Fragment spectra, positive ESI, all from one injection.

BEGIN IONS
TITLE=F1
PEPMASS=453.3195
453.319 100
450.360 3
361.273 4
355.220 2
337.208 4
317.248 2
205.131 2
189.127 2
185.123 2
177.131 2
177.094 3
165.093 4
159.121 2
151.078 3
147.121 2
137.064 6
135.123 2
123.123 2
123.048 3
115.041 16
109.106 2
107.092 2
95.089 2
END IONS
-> The ion is C24H46NaO6+. This scan alone may not settle the call. It comes off at 6.9 min.

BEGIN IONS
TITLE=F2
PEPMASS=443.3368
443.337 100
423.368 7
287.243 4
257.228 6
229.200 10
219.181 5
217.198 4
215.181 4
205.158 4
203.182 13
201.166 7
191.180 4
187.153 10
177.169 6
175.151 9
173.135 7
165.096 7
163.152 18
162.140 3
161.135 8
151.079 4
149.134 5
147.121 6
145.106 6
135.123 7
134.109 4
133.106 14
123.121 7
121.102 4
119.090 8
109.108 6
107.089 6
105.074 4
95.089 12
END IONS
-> Unknown. It comes off at 7.6 min.

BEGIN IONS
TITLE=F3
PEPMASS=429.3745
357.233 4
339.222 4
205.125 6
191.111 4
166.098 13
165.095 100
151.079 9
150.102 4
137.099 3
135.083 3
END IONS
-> Ion formula probably C29H49O2+. This scan alone may not settle the call. Some main peaks are unassigned, so the spectrum may be mixed. It comes off at 7.4 min.

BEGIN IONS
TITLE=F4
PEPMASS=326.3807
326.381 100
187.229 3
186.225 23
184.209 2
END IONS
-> Ion formula probably C22H48N+. This scan alone may not settle the call. It comes off at 7.4 min.

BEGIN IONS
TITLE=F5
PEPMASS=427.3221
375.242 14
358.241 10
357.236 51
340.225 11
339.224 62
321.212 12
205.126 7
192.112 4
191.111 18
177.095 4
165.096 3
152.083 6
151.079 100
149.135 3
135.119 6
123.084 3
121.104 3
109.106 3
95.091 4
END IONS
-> Ion C28H43O3+, likely [M+H]+ of C28H42O3; structure open. Some main peaks are unassigned, so the spectrum may be mixed. It comes off at 7.2 min.

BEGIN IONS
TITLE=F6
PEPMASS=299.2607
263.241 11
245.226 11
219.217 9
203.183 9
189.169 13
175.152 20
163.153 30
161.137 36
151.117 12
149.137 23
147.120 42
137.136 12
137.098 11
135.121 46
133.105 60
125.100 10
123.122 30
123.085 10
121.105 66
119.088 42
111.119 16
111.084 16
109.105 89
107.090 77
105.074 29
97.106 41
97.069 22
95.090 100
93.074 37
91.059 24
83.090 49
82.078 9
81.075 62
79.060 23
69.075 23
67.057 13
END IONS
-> Ion formula probably C18H35O3+. This scan alone may not settle the call. Some main peaks are unassigned, so the spectrum may be mixed. It comes off at 6.8 min.

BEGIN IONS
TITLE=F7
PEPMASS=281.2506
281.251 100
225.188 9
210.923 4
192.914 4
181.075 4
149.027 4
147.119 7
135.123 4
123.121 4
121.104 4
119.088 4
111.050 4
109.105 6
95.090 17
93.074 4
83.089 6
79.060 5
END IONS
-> Ion formula probably C18H33O2+. It comes off at 7.1 min.

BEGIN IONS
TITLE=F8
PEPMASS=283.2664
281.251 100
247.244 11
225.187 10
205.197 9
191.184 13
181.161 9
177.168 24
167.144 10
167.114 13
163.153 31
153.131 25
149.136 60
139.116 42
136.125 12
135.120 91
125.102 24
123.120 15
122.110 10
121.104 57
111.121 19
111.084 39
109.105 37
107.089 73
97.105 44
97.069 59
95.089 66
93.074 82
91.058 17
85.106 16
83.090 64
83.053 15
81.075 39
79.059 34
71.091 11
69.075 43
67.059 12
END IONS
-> Ion formula probably C18H35O2+. This scan alone may not settle the call. Some main peaks are unassigned, so the spectrum may be mixed. It comes off at 7.2 min.

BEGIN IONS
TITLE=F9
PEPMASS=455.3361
455.335 100 C24H48NaO6+ (precursor)
453.292 2
363.288 3
357.234 1
339.232 1
149.105 2
135.120 2
123.122 2
119.089 2
115.040 12 C5H7O3+
95.091 2
81.073 2
END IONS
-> Ion C24H48NaO6+, likely [M+Na]+ of C24H48O6; structure open. This scan alone may not settle the call. It comes off at 7.3 min.

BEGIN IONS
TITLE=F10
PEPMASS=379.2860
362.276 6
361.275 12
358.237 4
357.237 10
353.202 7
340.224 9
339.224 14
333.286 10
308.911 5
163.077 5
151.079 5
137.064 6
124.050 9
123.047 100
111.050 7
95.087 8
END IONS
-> Ion formula probably C23H39O4+. This scan alone may not settle the call. Some main peaks are unassigned, so the spectrum may be mixed. It comes off at 7.2 min.

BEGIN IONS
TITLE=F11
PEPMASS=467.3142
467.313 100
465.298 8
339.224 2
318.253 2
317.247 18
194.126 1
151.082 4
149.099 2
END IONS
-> Ion formula probably C28H44NaO4+. This scan alone may not settle the call. It comes off at 7.3 min.

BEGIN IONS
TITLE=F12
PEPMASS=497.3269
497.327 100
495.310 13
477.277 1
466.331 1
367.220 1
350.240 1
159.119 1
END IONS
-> Ion formula probably C29H46NaO5+. This scan alone may not settle the call. It comes off at 6.9 min.

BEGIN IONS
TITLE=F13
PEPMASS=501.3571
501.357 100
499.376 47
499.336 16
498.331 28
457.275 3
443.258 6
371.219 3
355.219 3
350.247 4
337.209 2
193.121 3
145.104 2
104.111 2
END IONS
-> The ion is C29H50NaO5+. This ion alone may not settle the call. It comes off at 6.9 min.

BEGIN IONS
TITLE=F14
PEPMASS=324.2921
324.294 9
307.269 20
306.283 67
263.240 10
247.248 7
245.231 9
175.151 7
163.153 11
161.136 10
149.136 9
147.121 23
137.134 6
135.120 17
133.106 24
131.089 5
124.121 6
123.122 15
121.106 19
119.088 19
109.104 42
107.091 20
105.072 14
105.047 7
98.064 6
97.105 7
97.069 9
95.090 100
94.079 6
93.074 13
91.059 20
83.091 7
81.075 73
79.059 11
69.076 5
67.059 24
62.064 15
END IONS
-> Ion formula probably C20H38NO2+. This scan alone may not settle the call. Some main peaks are unassigned, so the spectrum may be mixed. It comes off at 7.2 min.

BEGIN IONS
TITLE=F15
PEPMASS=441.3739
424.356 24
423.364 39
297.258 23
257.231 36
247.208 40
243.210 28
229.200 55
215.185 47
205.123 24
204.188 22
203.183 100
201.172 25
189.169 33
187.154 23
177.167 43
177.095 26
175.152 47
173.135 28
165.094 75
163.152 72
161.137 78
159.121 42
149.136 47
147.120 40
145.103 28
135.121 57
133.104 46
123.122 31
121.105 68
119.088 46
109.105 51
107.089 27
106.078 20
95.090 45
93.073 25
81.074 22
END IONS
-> The ion is C30H49O2+. This scan alone may not settle the call. Some main peaks are unassigned, so the spectrum may be mixed. It comes off at 7.6 min.

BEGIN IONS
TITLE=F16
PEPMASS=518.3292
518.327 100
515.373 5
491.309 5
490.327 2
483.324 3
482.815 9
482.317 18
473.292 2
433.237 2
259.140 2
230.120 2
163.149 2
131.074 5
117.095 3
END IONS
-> Ion formula probably C26H49NO7P+. This scan alone may not settle the call. It comes off at 7.1 min.

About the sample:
Instrument: impact
Run type: pooled QC
Method: LC-MS C18 positive ESI, maXis Impact
